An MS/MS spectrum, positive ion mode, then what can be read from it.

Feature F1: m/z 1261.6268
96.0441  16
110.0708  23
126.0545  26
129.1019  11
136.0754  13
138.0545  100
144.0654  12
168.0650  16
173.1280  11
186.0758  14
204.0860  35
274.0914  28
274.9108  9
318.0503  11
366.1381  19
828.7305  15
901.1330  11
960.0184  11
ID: Not annotated. Retention 443 s. CE 35.

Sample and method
Organism or sample type: Homo sapiens
Mass spectrometer: Thermo Orbitrap Fusion Lumos Tribrid
Study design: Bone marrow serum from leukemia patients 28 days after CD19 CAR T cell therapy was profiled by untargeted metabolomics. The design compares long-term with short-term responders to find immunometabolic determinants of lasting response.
Run details: clinical group: leukemia, long-term responder to CD19 CAR T therapy; time: day 28 after CAR T infusion; method: reversed-phase positive; material: bone marrow serum; treatment: CD19 CAR T cell therapy
Data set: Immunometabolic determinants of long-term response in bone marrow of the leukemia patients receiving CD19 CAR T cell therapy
